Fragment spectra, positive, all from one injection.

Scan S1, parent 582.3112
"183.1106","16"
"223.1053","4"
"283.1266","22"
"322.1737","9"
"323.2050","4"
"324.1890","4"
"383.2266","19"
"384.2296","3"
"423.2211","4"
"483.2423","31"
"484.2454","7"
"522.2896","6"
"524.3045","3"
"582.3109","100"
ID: Best ion formula, uncertain: C25H45N5NaO9+. Confidence 0.51. Observed at 5.6 min.
Peak formulas, by exact mass: m/z 183.1106 C7H16N2NaO2+; m/z 223.1053 C9H16N2NaO3+; m/z 283.1266 C11H20N2NaO5+; m/z 322.1737 C14H25N3NaO4+; m/z 323.2050 C14H28N4NaO3+; m/z 324.1890 C14H27N3NaO4+; m/z 423.2211 C18H32N4NaO6+; m/z 483.2423 C20H36N4NaO8+ loss of C5H9NO; m/z 522.2896 C23H41N5NaO7+ loss of C2H4O2; m/z 524.3045 C23H43N5NaO7+ loss of C2H2O2; m/z 582.3109 C25H45N5NaO9+ (precursor)

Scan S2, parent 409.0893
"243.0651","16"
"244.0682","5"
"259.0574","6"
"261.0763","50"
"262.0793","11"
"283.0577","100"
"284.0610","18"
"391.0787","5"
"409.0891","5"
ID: Best ion formula, uncertain: C20H18NaO8+. Confidence 0.71. Observed at 7.9 min.
Possible structures for C20H18O8 [M+Na]+ (probability): Cc1cc(O)cc2oc3c(c(=O)c12)C(O)(Cc1cc(O)cc(=O)o1)CC(O)C3, p=0.13; Cc1cc(=O)c2c3c(c(O)cc2o1)C(O)(Cc1cc(O)cc(=O)o1)CC(O)C3, p=0.08; other, p=0.79
Peak formulas, by exact mass: m/z 243.0651 C14H11O4+; m/z 259.0574 C12H12NaO5+; m/z 261.0763 C14H13O5+; m/z 283.0577 C14H12NaO5+; m/z 391.0787 C20H16NaO7+ loss of H2O; m/z 409.0891 C20H18NaO8+ (precursor)

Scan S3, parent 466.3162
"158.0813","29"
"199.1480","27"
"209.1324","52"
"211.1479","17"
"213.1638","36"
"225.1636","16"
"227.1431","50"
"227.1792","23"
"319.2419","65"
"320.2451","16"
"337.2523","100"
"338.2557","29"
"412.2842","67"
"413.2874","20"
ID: [M+H]+ of C26H43NO6, probably glycocholic acid, CC(CCC(=O)NCC(=O)O)C1CCC2C3C(O)CC4CC(O)CCC4(C)C3CC(O)C12C. Likely class: Steroids and steroid derivatives. Confidence 0.89. Observed at 9.8 min.
Possible structures for C26H43NO6 [M+H]+ (probability): glycocholic acid, CC(CCC(=O)NCC(=O)O)C1CCC2C3C(O)CC4CC(O)CCC4(C)C3CC(O)C12C, p=0.89; other, p=0.11
Peak formulas, by exact mass: m/z 158.0813 C7H12NO3+ (piece *C(C)CCC(=O)NCC(=O)O); m/z 199.1480 C15H19+; m/z 209.1324 C16H17+; m/z 211.1479 C16H19+; m/z 213.1638 C16H21+; m/z 225.1636 C17H21+; m/z 227.1431 C16H19O+; m/z 227.1792 C17H23+; m/z 319.2419 C24H31+; m/z 337.2523 C24H33O+; m/z 412.2842 C26H38NO3+ loss of 3 H2O

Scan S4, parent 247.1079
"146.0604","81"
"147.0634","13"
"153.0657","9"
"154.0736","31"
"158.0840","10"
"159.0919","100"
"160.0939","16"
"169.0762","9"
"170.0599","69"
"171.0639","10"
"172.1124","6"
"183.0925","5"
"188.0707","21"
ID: [M+H]+ of C13H14N2O3, probably N-Acetyltryptophan, CC(=O)NC(Cc1c[nH]c2ccccc12)C(=O)O. Likely class: Carboxylic acids and derivatives. Confidence 0.89. Observed at 5.0 min.
Possible structures for C13H14N2O3 [M+H]+ (probability): N-Acetyltryptophan, CC(=O)NC(Cc1c[nH]c2ccccc12)C(=O)O, p=0.89; other, p=0.11
Peak formulas, by exact mass: m/z 146.0604 C9H8NO+; m/z 153.0657 C7H9N2O2+ loss of C6H6O; m/z 154.0736 C7H10N2O2+•; m/z 159.0919 C10H11N2+ tryptophan immonium; m/z 169.0762 C11H9N2+ loss of C2H6O3; m/z 170.0599 C11H8NO+ loss of C2H7NO2; m/z 172.1124 C12H14N+ loss of CHNO3; m/z 183.0925 C12H11N2+ loss of CH2O2 + H2O; m/z 188.0707 C11H10NO2+ (piece *C(Cc1c[nH]c2ccccc12)C(=O)O)

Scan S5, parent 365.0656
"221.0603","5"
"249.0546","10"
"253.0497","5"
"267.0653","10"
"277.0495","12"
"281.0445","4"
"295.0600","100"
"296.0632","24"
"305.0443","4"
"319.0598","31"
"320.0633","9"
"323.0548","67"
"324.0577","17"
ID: Likely formula C20H12O7 ([M+H]+, ion C20H13O7+). Confidence 0.80. Observed at 9.4 min.
Peak formulas, by exact mass: m/z 221.0603 C15H9O2+; m/z 249.0546 C16H9O3+; m/z 253.0497 C15H9O4+; m/z 267.0653 C16H11O4+ loss of C4H2O3; m/z 277.0495 C17H9O4+ loss of C3H4O3; m/z 281.0445 C16H9O5+ loss of C4H4O2; m/z 295.0600 C17H11O5+ loss of C3H2O2; m/z 319.0598 C19H11O5+ loss of CH2O2; m/z 323.0548 C18H11O6+ loss of C2H2O

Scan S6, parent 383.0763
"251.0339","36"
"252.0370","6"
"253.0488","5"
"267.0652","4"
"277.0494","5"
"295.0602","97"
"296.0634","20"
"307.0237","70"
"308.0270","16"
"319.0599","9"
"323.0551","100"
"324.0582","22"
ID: Best ion formula, uncertain: C20H15O8+. Confidence 0.82. Observed at 9.4 min.
Peak formulas, by exact mass: m/z 253.0488 C15H9O4+; m/z 267.0652 C16H11O4+; m/z 277.0494 C17H9O4+; m/z 295.0602 C17H11O5+ loss of C3H4O3; m/z 319.0599 C19H11O5+ loss of CH2O2 + H2O; m/z 323.0551 C18H11O6+ loss of C2H4O2

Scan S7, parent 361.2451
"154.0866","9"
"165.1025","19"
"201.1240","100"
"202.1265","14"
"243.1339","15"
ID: [M+H]+ of C16H32N4O5, probably CC(=O)N(O)CCCCCNC(=O)CCC(=O)N(O)CCCCCN. Confidence 0.72. Observed at 2.6 min.
Possible structures for C16H32N4O5 [M+H]+ (probability): CC(=O)N(O)CCCCCNC(=O)CCC(=O)N(O)CCCCCN, p=0.72; other, p=0.28
Peak formulas, by exact mass: m/z 154.0866 C8H12NO2+; m/z 165.1025 C9H13N2O+; m/z 201.1240 C9H17N2O3+; m/z 243.1339 C11H19N2O4+ (piece *C(=O)CCC(=O)NCCCCCN(O)C(C)=O)

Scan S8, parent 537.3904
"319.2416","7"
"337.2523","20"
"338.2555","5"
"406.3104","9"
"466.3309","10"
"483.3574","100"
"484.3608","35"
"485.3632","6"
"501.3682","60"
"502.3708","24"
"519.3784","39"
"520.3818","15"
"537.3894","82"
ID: Tentatively Lys-CA, CC(CCC(=O)NC(CCCCN)C(=O)O)C1CCC2C3C(O)CC4CC(O)CCC4(C)C3CC(O)C12C (C30H52N2O6, [M+H]+). Likely class: Steroids and steroid derivatives. Confidence 0.53. Observed at 8.8 min.
Possible structures for C30H52N2O6 [M+H]+ (probability): Lys-CA, CC(CCC(=O)NC(CCCCN)C(=O)O)C1CCC2C3C(O)CC4CC(O)CCC4(C)C3CC(O)C12C, p=0.53; other, p=0.47
Peak formulas, by exact mass: m/z 406.3104 C28H40NO+; m/z 466.3309 C30H44NO3+ loss of H9NO3; m/z 483.3574 C30H47N2O3+ loss of 3 H2O; m/z 501.3682 C30H49N2O4+ loss of 2 H2O; m/z 519.3784 C30H51N2O5+ loss of H2O; m/z 537.3894 C30H53N2O6+ (precursor)

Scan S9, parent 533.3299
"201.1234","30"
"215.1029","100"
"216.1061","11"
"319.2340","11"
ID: Likely formula C23H44N6O8 ([M+H]+, ion C23H45N6O8+). Likely class: Fatty Acyls. Confidence 0.98. Observed at 4.2 min.
Possible structures for C23H44N6O8 [M+H]+ (probability): NCCCCCN(O)C(=O)CCC(=O)NCCCCCN(O)C(=O)CCC(=O)NCCCCC[N+](=O)[O-], p=0.30; NCCCCCN(O)C(=O)CCC(O)=NCCCCCN(O)C(=O)CCC(O)=NCCCCN(O)C=O (in silico), p=0.04; other, p=0.66
Peak formulas, by exact mass: m/z 201.1234 C9H17N2O3+; m/z 215.1029 C9H15N2O4+; m/z 319.2340 C14H31N4O4+

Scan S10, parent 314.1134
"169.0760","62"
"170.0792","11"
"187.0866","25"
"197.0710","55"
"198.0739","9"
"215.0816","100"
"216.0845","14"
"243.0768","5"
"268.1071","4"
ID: Best ion formula, uncertain: C16H16N3O4+. Confidence 0.87. Observed at 7.0 min.
Possible structures for C16H15N3O4 [M+H]+ (probability): COC(=O)C1=C(N)Oc2cc(C)[nH]c(=O)c2C1c1cccnc1, p=0.09; COC(=O)C1=C(N)Oc2cc(C)[nH]c(=O)c2C1c1ccncc1, p=0.05; other, p=0.86
Peak formulas, by exact mass: m/z 169.0760 C11H9N2+; m/z 187.0866 C11H11N2O+; m/z 197.0710 C12H9N2O+; m/z 215.0816 C12H11N2O2+ loss of C4H5NO2; m/z 243.0768 C13H11N2O3+ loss of C3H5NO; m/z 268.1071 C15H14N3O2+ loss of CH2O2

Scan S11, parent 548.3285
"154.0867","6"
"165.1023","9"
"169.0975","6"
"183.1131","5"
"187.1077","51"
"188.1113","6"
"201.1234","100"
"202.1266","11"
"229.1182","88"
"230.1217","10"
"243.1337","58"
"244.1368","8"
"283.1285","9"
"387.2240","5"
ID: Best ion formula, uncertain: C24H46N5O9+. Confidence 0.57. Observed at 5.2 min.
Peak formulas, by exact mass: m/z 154.0867 C8H12NO2+; m/z 165.1023 C9H13N2O+; m/z 169.0975 C8H13N2O2+; m/z 183.1131 C9H15N2O2+; m/z 187.1077 C8H15N2O3+; m/z 201.1234 C9H17N2O3+; m/z 229.1182 C10H17N2O4+; m/z 243.1337 C11H19N2O4+; m/z 283.1285 C13H19N2O5+; m/z 387.2240 C17H31N4O6+

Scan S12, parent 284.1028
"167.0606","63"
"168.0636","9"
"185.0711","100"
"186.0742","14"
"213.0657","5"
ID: Tentatively 2-(9H-pyrido[3,4-b]indole-3-carbonylamino)propanoic acid, CC(NC(=O)c1cc2c(cn1)[nH]c1ccccc12)C(=O)O (C15H13N3O3, [M+H]+). Confidence 0.50. Observed at 6.8 min.
Possible structures for C15H13N3O3 [M+H]+ (probability): 2-(9H-pyrido[3,4-b]indole-3-carbonylamino)propanoic acid, CC(NC(=O)c1cc2c(cn1)[nH]c1ccccc12)C(=O)O, p=0.50; CC(NC(=O)c1nccc2c1[nH]c1ccccc12)C(=O)O (in silico), p=0.08; other, p=0.42
Peak formulas, by exact mass: m/z 167.0606 C11H7N2+; m/z 185.0711 C11H9N2O+ loss of C4H5NO2; m/z 213.0657 C12H9N2O2+ loss of C3H5NO

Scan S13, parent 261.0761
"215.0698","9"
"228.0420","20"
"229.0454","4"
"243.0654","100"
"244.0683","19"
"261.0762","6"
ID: Likely formula C14H12O5 ([M+H]+, ion C14H13O5+). Confidence 0.73. Observed at 7.9 min.
Possible structures for C14H12O5 [M+H]+ (probability): 2-Methoxystypandrone, COC1=CC(=O)c2c(cc(C)c(C(C)=O)c2O)C1=O, p=0.12; other, p=0.88
Peak formulas, by exact mass: m/z 215.0698 C13H11O3+ loss of CH2O2; m/z 228.0420 C13H8O4+•; m/z 243.0654 C14H11O4+ loss of H2O; m/z 261.0762 C14H13O5+ (precursor)

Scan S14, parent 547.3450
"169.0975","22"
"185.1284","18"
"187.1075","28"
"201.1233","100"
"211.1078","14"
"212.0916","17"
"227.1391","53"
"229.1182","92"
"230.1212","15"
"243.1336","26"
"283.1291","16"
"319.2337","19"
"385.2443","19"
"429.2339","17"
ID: Tentatively CC(=O)N(O)CCCCCNC(=O)CCC(=O)N(O)CCCCCNC(=O)CCC(=O)N(O)CCCCN or a related isomer (C24H46N6O8, [M+H]+). Confidence 0.50. Observed at 3.6 min.
Possible structures for C24H46N6O8 [M+H]+ (probability): CC(=O)N(O)CCCCN=C(O)CCC(=O)N(O)CCCCCN=C(O)CCC(=O)N(O)CCCCCN, p=0.09; NCCCCCN(O)C(=O)CCC(=O)NCCCCCN(O)C(=O)CCC(=O)NCCCCCN(O)C=O, p=0.06; CC(=O)N(O)CCCCCNC(=O)CCC(=O)N(O)CCCCCNC(=O)CCC(=O)N(O)CCCCN, p=0.03; other, p=0.82
Peak formulas, by exact mass: m/z 169.0975 C8H13N2O2+; m/z 185.1284 C9H17N2O2+; m/z 187.1075 C8H15N2O3+; m/z 201.1233 C9H17N2O3+; m/z 211.1078 C10H15N2O3+; m/z 212.0916 C10H14NO4+; m/z 227.1391 C11H19N2O3+; m/z 229.1182 C10H17N2O4+; m/z 243.1336 C11H19N2O4+; m/z 319.2337 C14H31N4O4+; m/z 385.2443 C18H33N4O5+; m/z 429.2339 C19H33N4O7+

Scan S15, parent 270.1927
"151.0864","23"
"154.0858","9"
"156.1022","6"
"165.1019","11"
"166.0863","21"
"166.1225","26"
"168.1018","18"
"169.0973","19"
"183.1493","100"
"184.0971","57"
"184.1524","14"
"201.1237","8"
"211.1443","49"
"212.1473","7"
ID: Likely formula C12H23N5O2 ([M+H]+, ion C12H24N5O2+). Likely class: Carboxylic acids and derivatives. This scan alone may not settle the call. Confidence 0.85. Observed at 2.0 min.
Possible structures for C12H23N5O2 [M+H]+ (probability): cyclo(L-Leu-Arg), CC(C)CC1NC(=O)C(CCCNC(=N)N)NC1=O, p=0.37; CCC(C)C1NC(=O)C(CCCNC(=N)N)NC1=O (in silico), p=0.06; other, p=0.57
Peak formulas, by exact mass: m/z 151.0864 C8H11N2O+; m/z 154.0858 C8H12NO2+; m/z 156.1022 C8H14NO2+; m/z 165.1019 C9H13N2O+; m/z 166.0863 C9H12NO2+; m/z 166.1225 C10H16NO+; m/z 168.1018 C9H14NO2+; m/z 169.0973 C8H13N2O2+; m/z 183.1493 C10H19N2O+ loss of C2H5N3O; m/z 211.1443 C11H19N2O2+ loss of CH5N3

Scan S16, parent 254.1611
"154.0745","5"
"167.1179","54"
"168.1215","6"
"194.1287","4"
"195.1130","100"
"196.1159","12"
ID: Tentatively Verpacamide A, NC(N)=NCCCC1NC(=O)C2CCCN2C1=O or a related isomer (C11H19N5O2, [M+H]+). Confidence 0.66. Observed at 1.3 min.
Possible structures for C11H19N5O2 [M+H]+ (probability): Verpacamide A, NC(N)=NCCCC1NC(=O)C2CCCN2C1=O, p=0.66; other, p=0.34
Peak formulas, by exact mass: m/z 167.1179 C9H15N2O+ loss of C2H5N3O; m/z 194.1287 C10H16N3O+ loss of CH4N2O; m/z 195.1130 C10H15N2O2+ loss of CH5N3

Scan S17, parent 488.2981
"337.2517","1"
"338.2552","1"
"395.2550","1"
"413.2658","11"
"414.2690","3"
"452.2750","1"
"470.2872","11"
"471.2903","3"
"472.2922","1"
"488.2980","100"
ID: Likely glycocholic acid, CC(CCC(=O)NCC(=O)O)C1CCC2C3C(O)CC4CC(O)CCC4(C)C3CC(O)C12C or a close isomer (C26H43NO6, [M+Na]+). Confidence 0.81. Observed at 9.9 min.
Possible structures for C26H43NO6 [M+Na]+ (probability): glycocholic acid, CC(CCC(=O)NCC(=O)O)C1CCC2C3C(O)CC4CC(O)CCC4(C)C3CC(O)C12C, p=0.39; CC(CCC(=O)NCC(=O)O)C1CCC2C3CC(O)C4CC(O)CCC4(C)C3CC(O)C12C, p=0.11; CC(CCC(=O)NCC(=O)O)C1CCC2C3(O)CCC4CC(O)CCC4(C)C3CC(O)C12C, p=0.05; other, p=0.45
Peak formulas, by exact mass: m/z 337.2517 C24H33O+; m/z 395.2550 C24H36NaO3+ loss of C2H7NO3; m/z 413.2658 C24H38NaO4+ loss of C2H5NO2; m/z 470.2872 C26H41NNaO5+ loss of H2O; m/z 488.2980 C26H43NNaO6+ (precursor)

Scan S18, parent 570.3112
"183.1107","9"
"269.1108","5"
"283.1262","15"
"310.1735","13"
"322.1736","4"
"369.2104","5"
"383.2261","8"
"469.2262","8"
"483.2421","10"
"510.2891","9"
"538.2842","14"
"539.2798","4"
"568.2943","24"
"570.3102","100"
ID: Best ion formula, uncertain: C24H45N5NaO9+. Confidence 0.64. Observed at 5.2 min.
Peak formulas, by exact mass: m/z 183.1107 C7H16N2NaO2+; m/z 269.1108 C10H18N2NaO5+; m/z 283.1262 C11H20N2NaO5+; m/z 310.1735 C13H25N3NaO4+; m/z 322.1736 C14H25N3NaO4+; m/z 469.2262 C19H34N4NaO8+; m/z 483.2421 C20H36N4NaO8+ loss of C4H9NO; m/z 510.2891 C22H41N5NaO7+ loss of C2H4O2; m/z 538.2842 C23H41N5NaO8+ loss of CH4O; m/z 570.3102 C24H45N5NaO9+ (precursor)

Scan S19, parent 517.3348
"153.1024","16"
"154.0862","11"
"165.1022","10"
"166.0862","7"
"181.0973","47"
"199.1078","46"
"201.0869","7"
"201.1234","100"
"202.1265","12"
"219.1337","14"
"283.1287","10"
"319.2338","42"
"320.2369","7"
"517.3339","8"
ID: Tentatively abloxime / IC202C, NCCCCCN(O)C(=O)CCC(=O)NCCCCCN(O)C(=O)CCC(=O)NCCCCC=NO or a related isomer (C23H44N6O7, [M+H]+). Confidence 0.55. Observed at 3.6 min.
Peak formulas, by exact mass: m/z 153.1024 C8H13N2O+; m/z 154.0862 C8H12NO2+; m/z 165.1022 C9H13N2O+; m/z 166.0862 C9H12NO2+; m/z 181.0973 C9H13N2O2+; m/z 199.1078 C9H15N2O3+; m/z 201.0869 C8H13N2O4+; m/z 201.1234 C9H17N2O3+; m/z 219.1337 C9H19N2O4+; m/z 283.1287 C13H19N2O5+; m/z 319.2338 C14H31N4O4+; m/z 517.3339 C23H45N6O7+ (precursor)

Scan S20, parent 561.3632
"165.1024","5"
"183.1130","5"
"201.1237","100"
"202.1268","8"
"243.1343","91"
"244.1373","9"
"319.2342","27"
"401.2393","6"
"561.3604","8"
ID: [M+H]+ of C25H48N6O8, probably deferoxamine, CC(=O)N(O)CCCCCNC(=O)CCC(=O)N(O)CCCCCNC(=O)CCC(=O)N(O)CCCCCN. Confidence 0.86. Observed at 4.1 min.
Possible structures for C25H48N6O8 [M+H]+ (probability): deferoxamine, CC(=O)N(O)CCCCCNC(=O)CCC(=O)N(O)CCCCCNC(=O)CCC(=O)N(O)CCCCCN, p=0.86; other, p=0.14
Peak formulas, by exact mass: m/z 165.1024 C9H13N2O+; m/z 183.1130 C9H15N2O2+; m/z 201.1237 C9H17N2O3+; m/z 319.2342 C14H31N4O4+ (piece *N(O)CCCCCNC(=O)CCC(=O)N(O)CCCCCN); m/z 401.2393 C18H33N4O6+; m/z 561.3604 C25H49N6O8+ (precursor)

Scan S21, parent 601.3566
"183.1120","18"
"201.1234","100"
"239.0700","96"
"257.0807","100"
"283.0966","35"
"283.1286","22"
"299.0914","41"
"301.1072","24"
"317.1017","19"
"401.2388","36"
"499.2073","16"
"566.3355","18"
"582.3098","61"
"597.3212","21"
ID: Tentatively deferrioxamine E, O=C1CCC(O)=NCCCCCN(O)C(=O)CCC(O)=NCCCCCN(O)C(=O)CCC(O)=NCCCCCN1O (C27H48N6O9, [M+H]+). Confidence 0.58. Observed at 5.9 min.
Possible structures for C27H48N6O9 [M+H]+ (probability): deferrioxamine E, O=C1CCC(O)=NCCCCCN(O)C(=O)CCC(O)=NCCCCCN(O)C(=O)CCC(O)=NCCCCCN1O, p=0.58; other, p=0.42
Peak formulas, by exact mass: m/z 183.1120 C9H15N2O2+; m/z 201.1234 C9H17N2O3+; m/z 239.0700 C15H11O3+; m/z 257.0807 C15H13O4+; m/z 283.0966 C17H15O4+; m/z 283.1286 C13H19N2O5+; m/z 299.0914 C17H15O5+; m/z 317.1017 C17H17O6+; m/z 401.2388 C18H33N4O6+

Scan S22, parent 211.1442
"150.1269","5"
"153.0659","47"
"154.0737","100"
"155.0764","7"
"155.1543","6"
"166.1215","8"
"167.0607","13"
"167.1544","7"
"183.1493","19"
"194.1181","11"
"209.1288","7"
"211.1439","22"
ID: Likely Cyclo(proline-leucine), CC(C)CC1NC(=O)C2CCCN2C1=O or a close isomer (C11H18N2O2, [M+H]+). Confidence 0.74. Observed at 4.5 min.
Possible structures for C11H18N2O2 [M+H]+ (probability): Cyclo(proline-leucine), CC(C)CC1NC(=O)C2CCCN2C1=O, p=0.74; other, p=0.26
Peak formulas, by exact mass: m/z 150.1269 C10H16N+ loss of CH3NO2; m/z 153.0659 C7H9N2O2+ loss of C4H10; m/z 154.0737 C7H10N2O2+•; m/z 155.1543 C9H19N2+ loss of C2O2; m/z 167.1544 C10H19N2+ loss of CO2; m/z 183.1493 C10H19N2O+ loss of CO; m/z 194.1181 C11H16NO2+ loss of NH3; m/z 211.1439 C11H19N2O2+ (precursor)

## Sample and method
Organism: Micromonospora sp.
Mass spectrometer: maXis
Treatment: none (monoculture)
Strain: WMMB235
Method: maXis qTOF LC-MS/MS
Project: WMMB235 Micromonospora monoculture
